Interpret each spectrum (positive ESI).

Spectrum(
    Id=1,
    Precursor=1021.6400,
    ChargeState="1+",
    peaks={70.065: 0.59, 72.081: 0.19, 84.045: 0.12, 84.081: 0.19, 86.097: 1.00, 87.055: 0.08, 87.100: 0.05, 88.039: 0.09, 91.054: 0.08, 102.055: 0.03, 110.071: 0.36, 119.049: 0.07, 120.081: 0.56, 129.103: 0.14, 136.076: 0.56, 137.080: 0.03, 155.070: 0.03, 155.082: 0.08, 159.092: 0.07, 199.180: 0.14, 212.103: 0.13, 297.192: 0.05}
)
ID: Small ions: 159.092 C10H11N2+, 129.103 C6H13N2O+, 120.081 C8H10N+, 91.054 C7H7+, 88.039 C3H6NO2+, 87.055 C3H7N2O+, 86.097 C5H12N+, 84.081 C5H10N+, 84.045 C4H6NO+, 72.081 C4H10N+, 70.065 C4H8N+. Often a marker: 120.081 (phenylalanine immonium), 86.097 (leucine or isoleucine immonium), 84.081 (lysine or pipecolate immonium); isomers are possible. Retention 277 s.

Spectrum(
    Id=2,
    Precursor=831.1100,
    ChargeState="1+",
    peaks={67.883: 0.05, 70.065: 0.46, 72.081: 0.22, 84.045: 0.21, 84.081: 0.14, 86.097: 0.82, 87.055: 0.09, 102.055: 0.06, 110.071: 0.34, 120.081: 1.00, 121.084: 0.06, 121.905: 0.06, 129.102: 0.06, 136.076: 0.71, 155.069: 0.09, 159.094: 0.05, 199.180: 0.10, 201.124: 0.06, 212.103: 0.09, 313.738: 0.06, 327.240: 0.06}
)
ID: Small ions: 129.102 C6H13N2O+, 120.081 C8H10N+, 102.055 C4H8NO2+, 87.055 C3H7N2O+, 86.097 C5H12N+, 84.081 C5H10N+, 84.045 C4H6NO+, 72.081 C4H10N+, 70.065 C4H8N+. Often a marker: 120.081 (phenylalanine immonium), 86.097 (leucine or isoleucine immonium), 84.045 (glutamate or glutamine fragment); isomers are possible. Retention 280 s.

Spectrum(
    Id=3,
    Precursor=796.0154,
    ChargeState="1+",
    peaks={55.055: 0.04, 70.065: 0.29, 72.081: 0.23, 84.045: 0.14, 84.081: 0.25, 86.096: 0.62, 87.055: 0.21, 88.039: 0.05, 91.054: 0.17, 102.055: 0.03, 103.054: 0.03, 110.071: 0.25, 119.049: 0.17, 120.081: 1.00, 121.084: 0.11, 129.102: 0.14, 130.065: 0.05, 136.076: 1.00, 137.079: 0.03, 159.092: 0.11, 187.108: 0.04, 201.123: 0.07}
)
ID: Small ions: 159.092 C10H11N2+, 120.081 C8H10N+, 91.054 C7H7+, 87.055 C3H7N2O+, 86.096 C5H12N+, 84.081 C5H10N+, 84.045 C4H6NO+, 72.081 C4H10N+, 70.065 C4H8N+. Often a marker: 120.081 (phenylalanine immonium), 91.054 (benzyl or tropylium), 86.096 (leucine or isoleucine immonium); isomers are possible. Retention 281 s.

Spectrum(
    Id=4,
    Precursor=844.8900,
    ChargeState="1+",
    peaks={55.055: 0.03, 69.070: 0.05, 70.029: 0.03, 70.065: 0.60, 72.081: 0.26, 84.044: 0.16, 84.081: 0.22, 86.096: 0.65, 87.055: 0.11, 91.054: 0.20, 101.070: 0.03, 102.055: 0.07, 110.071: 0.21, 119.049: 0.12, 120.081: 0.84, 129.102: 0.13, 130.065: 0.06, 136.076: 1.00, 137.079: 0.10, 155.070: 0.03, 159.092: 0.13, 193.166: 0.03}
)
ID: Small ions: 159.092 C10H11N2+, 130.065 C9H8N+, 120.081 C8H10N+, 102.055 C4H8NO2+, 91.054 C7H7+, 87.055 C3H7N2O+, 86.096 C5H12N+, 84.081 C5H10N+, 84.044 C4H6NO+, 72.081 C4H10N+, 70.065 C4H8N+. Often a marker: 120.081 (phenylalanine immonium), 91.054 (benzyl or tropylium), 86.096 (leucine or isoleucine immonium); isomers are possible. Retention 284 s.

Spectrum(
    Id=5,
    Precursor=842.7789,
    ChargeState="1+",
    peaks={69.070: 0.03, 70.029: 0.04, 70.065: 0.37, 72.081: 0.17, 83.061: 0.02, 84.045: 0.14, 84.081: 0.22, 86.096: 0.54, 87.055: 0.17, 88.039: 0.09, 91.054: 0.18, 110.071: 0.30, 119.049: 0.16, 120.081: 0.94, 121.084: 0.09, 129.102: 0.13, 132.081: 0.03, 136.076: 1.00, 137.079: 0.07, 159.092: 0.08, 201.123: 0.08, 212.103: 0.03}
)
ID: Small ions: 159.092 C10H11N2+, 120.081 C8H10N+, 91.054 C7H7+, 88.039 C3H6NO2+, 87.055 C3H7N2O+, 86.096 C5H12N+, 84.081 C5H10N+, 84.045 C4H6NO+, 72.081 C4H10N+, 70.065 C4H8N+. Often a marker: 120.081 (phenylalanine immonium), 91.054 (benzyl or tropylium), 86.096 (leucine or isoleucine immonium); isomers are possible. Retention 285 s.

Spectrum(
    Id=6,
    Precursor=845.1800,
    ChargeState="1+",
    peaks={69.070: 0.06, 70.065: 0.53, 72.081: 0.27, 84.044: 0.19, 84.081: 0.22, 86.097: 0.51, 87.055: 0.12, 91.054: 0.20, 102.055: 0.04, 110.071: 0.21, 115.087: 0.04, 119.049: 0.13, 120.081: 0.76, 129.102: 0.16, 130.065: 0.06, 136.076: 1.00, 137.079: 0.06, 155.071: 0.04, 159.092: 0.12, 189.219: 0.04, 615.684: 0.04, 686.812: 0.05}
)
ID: Small ions: 159.092 C10H11N2+, 130.065 C9H8N+, 120.081 C8H10N+, 91.054 C7H7+, 87.055 C3H7N2O+, 86.097 C5H12N+, 84.081 C5H10N+, 84.044 C4H6NO+, 72.081 C4H10N+, 70.065 C4H8N+, 69.070 C5H9+. Often a marker: 120.081 (phenylalanine immonium), 91.054 (benzyl or tropylium), 86.097 (leucine or isoleucine immonium); isomers are possible. Retention 289 s.

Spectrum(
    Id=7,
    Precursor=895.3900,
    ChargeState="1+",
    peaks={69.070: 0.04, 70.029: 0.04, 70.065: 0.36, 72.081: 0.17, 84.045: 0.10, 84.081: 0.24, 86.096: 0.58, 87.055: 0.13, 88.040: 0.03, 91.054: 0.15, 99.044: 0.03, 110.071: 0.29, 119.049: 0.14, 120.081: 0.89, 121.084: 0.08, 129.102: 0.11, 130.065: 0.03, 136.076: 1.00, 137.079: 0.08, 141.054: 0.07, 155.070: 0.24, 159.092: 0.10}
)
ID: Small ions: 159.092 C10H11N2+, 120.081 C8H10N+, 91.054 C7H7+, 87.055 C3H7N2O+, 86.096 C5H12N+, 84.081 C5H10N+, 84.045 C4H6NO+, 72.081 C4H10N+, 70.065 C4H8N+. Often a marker: 120.081 (phenylalanine immonium), 86.096 (leucine or isoleucine immonium), 84.081 (lysine or pipecolate immonium); isomers are possible. Retention 291 s.

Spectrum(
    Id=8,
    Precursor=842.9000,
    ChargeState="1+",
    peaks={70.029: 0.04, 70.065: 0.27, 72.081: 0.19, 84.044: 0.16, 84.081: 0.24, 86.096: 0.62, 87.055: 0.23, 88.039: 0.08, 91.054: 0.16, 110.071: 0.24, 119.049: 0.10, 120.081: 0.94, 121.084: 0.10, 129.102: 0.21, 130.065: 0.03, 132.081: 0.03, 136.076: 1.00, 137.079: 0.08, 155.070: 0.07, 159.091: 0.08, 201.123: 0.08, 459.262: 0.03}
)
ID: Small ions: 159.091 C10H11N2+, 129.102 C6H13N2O+, 120.081 C8H10N+, 91.054 C7H7+, 88.039 C3H6NO2+, 87.055 C3H7N2O+, 86.096 C5H12N+, 84.081 C5H10N+, 84.044 C4H6NO+, 72.081 C4H10N+, 70.065 C4H8N+. Often a marker: 120.081 (phenylalanine immonium), 91.054 (benzyl or tropylium), 86.096 (leucine or isoleucine immonium); isomers are possible. Retention 293 s.

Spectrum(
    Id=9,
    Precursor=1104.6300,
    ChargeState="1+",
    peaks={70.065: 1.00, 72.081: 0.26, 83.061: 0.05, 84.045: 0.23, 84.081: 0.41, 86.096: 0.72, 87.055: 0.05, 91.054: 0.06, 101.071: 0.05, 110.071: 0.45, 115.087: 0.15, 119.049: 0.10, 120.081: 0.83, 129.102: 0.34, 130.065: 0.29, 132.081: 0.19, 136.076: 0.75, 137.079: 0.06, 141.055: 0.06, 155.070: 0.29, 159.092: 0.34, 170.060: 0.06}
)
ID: Small ions: 159.092 C10H11N2+, 132.081 C9H10N+, 130.065 C9H8N+, 120.081 C8H10N+, 115.087 C5H11N2O+, 101.071 C4H9N2O+, 91.054 C7H7+, 87.055 C3H7N2O+, 86.096 C5H12N+, 84.081 C5H10N+, 84.045 C4H6NO+, 83.061 C4H7N2+, 72.081 C4H10N+, 70.065 C4H8N+. Often a marker: 159.092 (tryptophan immonium), 130.065 (indole methylene), 120.081 (phenylalanine immonium); isomers are possible. Retention 294 s.

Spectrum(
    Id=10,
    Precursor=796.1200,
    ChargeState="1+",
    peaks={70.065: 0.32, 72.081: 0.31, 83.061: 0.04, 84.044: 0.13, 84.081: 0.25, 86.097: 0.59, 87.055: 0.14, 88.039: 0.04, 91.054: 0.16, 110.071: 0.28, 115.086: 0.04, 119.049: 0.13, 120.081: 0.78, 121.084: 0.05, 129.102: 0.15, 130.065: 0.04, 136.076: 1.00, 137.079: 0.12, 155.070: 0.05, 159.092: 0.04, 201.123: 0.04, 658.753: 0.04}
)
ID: Small ions: 129.102 C6H13N2O+, 120.081 C8H10N+, 91.054 C7H7+, 87.055 C3H7N2O+, 86.097 C5H12N+, 84.081 C5H10N+, 84.044 C4H6NO+, 72.081 C4H10N+, 70.065 C4H8N+. Often a marker: 120.081 (phenylalanine immonium), 91.054 (benzyl or tropylium), 86.097 (leucine or isoleucine immonium); isomers are possible. Retention 302 s.

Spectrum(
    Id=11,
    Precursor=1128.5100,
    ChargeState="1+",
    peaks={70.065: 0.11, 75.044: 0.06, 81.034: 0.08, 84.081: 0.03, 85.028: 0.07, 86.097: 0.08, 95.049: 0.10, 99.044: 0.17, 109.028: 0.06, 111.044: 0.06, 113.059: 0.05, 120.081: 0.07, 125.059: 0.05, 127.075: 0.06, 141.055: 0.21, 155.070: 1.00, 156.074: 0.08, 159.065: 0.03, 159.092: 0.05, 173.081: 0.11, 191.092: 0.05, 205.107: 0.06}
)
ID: Small ions: 159.092 C10H11N2+, 120.081 C8H10N+, 86.097 C5H12N+, 85.028 C4H5O2+, 81.034 C5H5O+, 75.044 C3H7O2+, 70.065 C4H8N+. Retention 305 s.

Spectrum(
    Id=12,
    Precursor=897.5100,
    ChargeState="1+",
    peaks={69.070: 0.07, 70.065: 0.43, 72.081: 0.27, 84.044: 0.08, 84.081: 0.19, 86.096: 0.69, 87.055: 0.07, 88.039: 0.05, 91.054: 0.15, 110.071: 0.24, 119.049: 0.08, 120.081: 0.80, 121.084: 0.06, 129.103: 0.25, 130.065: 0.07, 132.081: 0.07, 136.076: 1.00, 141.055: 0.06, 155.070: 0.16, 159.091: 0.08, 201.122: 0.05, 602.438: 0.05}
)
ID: Small ions: 159.091 C10H11N2+, 155.070 C8H11O3+, 141.055 C7H9O3+, 132.081 C9H10N+, 130.065 C9H8N+, 129.103 C6H13N2O+, 120.081 C8H10N+, 110.071 C5H8N3+, 91.054 C7H7+, 88.039 C3H6NO2+, 87.055 C3H7N2O+, 86.096 C5H12N+, 84.081 C5H10N+, 84.044 C4H6NO+, 72.081 C4H10N+, 70.065 C4H8N+, 69.070 C5H9+. Often a marker: 120.081 (phenylalanine immonium), 110.071 (histidine immonium), 91.054 (benzyl or tropylium); isomers are possible. Retention 307 s.

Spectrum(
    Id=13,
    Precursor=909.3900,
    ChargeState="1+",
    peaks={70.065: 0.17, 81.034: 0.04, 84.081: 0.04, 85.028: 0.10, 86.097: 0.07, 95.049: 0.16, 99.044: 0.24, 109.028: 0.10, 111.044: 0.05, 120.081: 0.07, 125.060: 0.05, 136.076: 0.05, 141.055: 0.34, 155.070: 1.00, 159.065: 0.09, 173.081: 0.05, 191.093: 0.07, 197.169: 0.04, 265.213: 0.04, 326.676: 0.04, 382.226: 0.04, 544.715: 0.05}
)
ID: Small ions: 136.076 C8H10NO+, 120.081 C8H10N+, 86.097 C5H12N+, 85.028 C4H5O2+, 70.065 C4H8N+. Often a marker: 70.065 (proline immonium); isomers are possible. Retention 308 s.

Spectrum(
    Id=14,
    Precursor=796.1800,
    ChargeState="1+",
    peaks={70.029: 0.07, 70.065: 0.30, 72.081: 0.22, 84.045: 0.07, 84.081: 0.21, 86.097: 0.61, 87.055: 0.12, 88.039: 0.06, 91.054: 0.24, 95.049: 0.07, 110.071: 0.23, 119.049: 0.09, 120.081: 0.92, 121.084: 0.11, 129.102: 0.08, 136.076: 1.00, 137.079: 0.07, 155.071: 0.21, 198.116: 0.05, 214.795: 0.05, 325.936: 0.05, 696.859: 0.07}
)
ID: Small ions: 155.071 C8H11O3+, 120.081 C8H10N+, 95.049 C6H7O+, 91.054 C7H7+, 88.039 C3H6NO2+, 87.055 C3H7N2O+, 86.097 C5H12N+, 84.081 C5H10N+, 84.045 C4H6NO+, 72.081 C4H10N+, 70.065 C4H8N+, 70.029 C3H4NO+. Often a marker: 120.081 (phenylalanine immonium), 91.054 (benzyl or tropylium), 86.097 (leucine or isoleucine immonium); isomers are possible. Retention 315 s.

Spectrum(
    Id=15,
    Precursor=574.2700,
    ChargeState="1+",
    peaks={63.033: 0.05, 75.044: (0.05, "C3H7O2+"), 81.033: (0.07, "C5H5O+"), 85.028: (0.11, "C4H5O2+"), 93.045: 0.05, 95.049: (0.24, "C6H7O+"), 99.044: (0.27, "C5H7O2+"), 127.075: (0.07, "C7H11O2+"), 135.129: 0.06, 141.054: (0.12, "C7H9O3+"), 148.885: 0.06, 155.070: (1.00, "C8H11O3+"), 156.074: 0.08, 159.065: (0.07, "C7H11O4+"), 173.081: (0.08, "C8H13O4+"), 213.183: 0.07, 393.252: 0.07}
)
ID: Likely formula C23H40O15 ([M+NH4]+, ion C23H44NO15+). Retention 322 s.

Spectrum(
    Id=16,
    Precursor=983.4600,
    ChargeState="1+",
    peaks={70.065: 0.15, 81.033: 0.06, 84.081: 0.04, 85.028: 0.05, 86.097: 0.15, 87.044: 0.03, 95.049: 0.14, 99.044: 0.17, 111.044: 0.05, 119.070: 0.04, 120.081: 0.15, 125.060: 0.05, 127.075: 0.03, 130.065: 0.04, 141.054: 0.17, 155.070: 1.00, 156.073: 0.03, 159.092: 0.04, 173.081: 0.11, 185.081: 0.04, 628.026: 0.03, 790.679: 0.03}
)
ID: Small ions: 120.081 C8H10N+, 86.097 C5H12N+, 70.065 C4H8N+. Often a marker: 86.097 (leucine or isoleucine immonium); isomers are possible. Retention 322 s.

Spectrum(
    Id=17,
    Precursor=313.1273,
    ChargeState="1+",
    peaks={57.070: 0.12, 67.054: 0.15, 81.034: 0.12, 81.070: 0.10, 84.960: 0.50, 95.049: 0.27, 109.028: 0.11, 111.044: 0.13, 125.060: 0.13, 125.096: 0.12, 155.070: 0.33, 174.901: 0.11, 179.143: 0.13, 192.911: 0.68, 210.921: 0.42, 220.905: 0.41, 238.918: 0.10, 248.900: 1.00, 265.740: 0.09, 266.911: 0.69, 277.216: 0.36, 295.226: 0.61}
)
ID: Tentative composition C15H21O7+. The call may need more than this one scan. Much of the strong signal is not assigned to this ion. Retention 336 s.

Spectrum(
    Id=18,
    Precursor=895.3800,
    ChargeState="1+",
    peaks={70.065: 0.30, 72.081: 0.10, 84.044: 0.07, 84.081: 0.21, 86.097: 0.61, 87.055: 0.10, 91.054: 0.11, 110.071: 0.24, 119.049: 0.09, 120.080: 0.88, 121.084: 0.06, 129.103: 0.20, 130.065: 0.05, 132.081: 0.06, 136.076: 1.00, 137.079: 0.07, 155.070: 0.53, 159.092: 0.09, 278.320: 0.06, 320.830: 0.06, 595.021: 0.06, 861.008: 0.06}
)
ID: Small ions: 159.092 C10H11N2+, 155.070 C8H11O3+, 132.081 C9H10N+, 130.065 C9H8N+, 129.103 C6H13N2O+, 120.080 C8H10N+, 110.071 C5H8N3+, 91.054 C7H7+, 87.055 C3H7N2O+, 86.097 C5H12N+, 84.081 C5H10N+, 84.044 C4H6NO+, 72.081 C4H10N+, 70.065 C4H8N+. Often a marker: 120.080 (phenylalanine immonium), 110.071 (histidine immonium), 86.097 (leucine or isoleucine immonium); isomers are possible. Retention 338 s.

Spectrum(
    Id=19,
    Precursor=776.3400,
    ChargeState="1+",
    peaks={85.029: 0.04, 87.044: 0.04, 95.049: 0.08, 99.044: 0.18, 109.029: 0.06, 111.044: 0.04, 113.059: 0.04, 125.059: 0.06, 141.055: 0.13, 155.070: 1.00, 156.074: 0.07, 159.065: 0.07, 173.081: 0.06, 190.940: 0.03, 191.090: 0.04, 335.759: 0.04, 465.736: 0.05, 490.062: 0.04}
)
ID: Small ions: 109.029 C6H5O2+, 95.049 C6H7O+. Retention 343 s.

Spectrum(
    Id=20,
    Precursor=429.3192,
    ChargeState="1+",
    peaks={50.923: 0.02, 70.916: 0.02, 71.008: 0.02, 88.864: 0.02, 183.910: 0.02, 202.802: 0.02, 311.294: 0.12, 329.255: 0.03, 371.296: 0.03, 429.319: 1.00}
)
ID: Tentative composition C24H45O6+. A better scan would help confirm this. Retention 419 s.

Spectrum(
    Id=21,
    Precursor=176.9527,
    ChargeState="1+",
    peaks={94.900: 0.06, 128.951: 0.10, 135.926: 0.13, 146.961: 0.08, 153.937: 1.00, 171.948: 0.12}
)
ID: Reads as inorganic or metal-containing ion. Retention 421 s.

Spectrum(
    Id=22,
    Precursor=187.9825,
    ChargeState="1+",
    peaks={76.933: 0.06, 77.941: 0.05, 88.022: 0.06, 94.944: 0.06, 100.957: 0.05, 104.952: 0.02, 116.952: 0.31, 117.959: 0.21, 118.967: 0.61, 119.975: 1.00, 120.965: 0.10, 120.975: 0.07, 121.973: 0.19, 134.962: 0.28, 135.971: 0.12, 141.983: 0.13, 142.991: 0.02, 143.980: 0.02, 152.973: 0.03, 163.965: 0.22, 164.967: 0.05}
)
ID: Reads as inorganic or metal-containing ion. Retention 452 s.

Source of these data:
Organism or sample type: Homo sapiens
Instrument: Q Exactive
Preparation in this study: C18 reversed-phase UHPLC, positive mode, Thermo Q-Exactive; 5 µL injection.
Sample: time: 16:00; method: C18 reversed-phase, positive mode, Q Exactive
Dataset: SEED - - part 1 Jan 2018
